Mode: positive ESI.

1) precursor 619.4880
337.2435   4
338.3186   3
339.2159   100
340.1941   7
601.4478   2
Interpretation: Best ion formula, uncertain: C36H68NaO6+. This scan alone may not settle the call. Estimated probability 0.82. Observed at 8.9 min.
Annotated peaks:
  339.2159 C19H31O5+

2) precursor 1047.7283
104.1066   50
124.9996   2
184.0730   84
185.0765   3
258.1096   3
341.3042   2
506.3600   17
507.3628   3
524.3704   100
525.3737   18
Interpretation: Ion formula C52H109N2O14P2+; adduct and structure open. Class: Glycerophospholipids. Estimated probability 0.99. Observed at 9.0 min.
Annotated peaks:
  184.0730 C5H15NO4P+
  104.1066 C5H14NO+

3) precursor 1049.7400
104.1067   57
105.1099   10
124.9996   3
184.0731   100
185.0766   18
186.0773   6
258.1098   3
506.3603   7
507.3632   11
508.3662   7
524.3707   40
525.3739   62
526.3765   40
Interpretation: Best ion formula, uncertain: C52H109N2O14P2+. The selected precursor is its M+2 isotope peak. Estimated probability 0.66. Observed at 9.0 min.

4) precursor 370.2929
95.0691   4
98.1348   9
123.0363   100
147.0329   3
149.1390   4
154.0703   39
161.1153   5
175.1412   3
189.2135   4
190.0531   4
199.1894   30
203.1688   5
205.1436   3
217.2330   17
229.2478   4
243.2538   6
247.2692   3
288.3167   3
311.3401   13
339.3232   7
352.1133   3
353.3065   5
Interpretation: Best ion formula, uncertain: C21H40NO4+. This scan alone may not settle the call. Some main peaks are unassigned, so the spectrum may be mixed. Observed at 9.1 min.

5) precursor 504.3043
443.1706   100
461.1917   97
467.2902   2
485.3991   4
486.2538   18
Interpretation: Best ion formula, uncertain: C23H48NNaO7P+. This scan alone may not settle the call. Some main peaks are unassigned, so the spectrum may be mixed. Observed at 9.3 min.

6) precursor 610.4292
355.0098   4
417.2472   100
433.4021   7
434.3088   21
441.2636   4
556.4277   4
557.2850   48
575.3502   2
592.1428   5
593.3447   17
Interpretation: Best ion formula, uncertain: C34H60NO8+. This scan alone may not settle the call. Estimated probability 0.90. Observed at 9.4 min.
Annotated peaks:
  434.3088 C22H44NO7+
  433.4021 C29H53O2+
  417.2472 C21H37O8+

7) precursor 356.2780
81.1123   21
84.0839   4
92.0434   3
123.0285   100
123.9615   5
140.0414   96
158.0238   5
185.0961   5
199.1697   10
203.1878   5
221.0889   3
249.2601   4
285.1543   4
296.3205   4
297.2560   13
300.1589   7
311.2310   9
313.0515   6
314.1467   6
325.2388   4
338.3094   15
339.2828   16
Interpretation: Best ion formula, uncertain: C20H38NO4+. Some main peaks are unassigned, so the spectrum may be mixed. Observed at 9.6 min.

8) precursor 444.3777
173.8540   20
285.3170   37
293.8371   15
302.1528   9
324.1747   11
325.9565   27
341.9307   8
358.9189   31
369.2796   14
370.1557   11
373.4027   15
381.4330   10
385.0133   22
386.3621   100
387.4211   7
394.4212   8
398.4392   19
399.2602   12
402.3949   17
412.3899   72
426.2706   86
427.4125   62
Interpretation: Best ion formula, uncertain: C24H50N3O4+. This scan alone may not settle the call. Some main peaks are unassigned, so the spectrum may be mixed. Observed at 9.6 min.

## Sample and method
Organism or sample type: Homo sapiens
Acquired on: LTQ Velos ETD
Study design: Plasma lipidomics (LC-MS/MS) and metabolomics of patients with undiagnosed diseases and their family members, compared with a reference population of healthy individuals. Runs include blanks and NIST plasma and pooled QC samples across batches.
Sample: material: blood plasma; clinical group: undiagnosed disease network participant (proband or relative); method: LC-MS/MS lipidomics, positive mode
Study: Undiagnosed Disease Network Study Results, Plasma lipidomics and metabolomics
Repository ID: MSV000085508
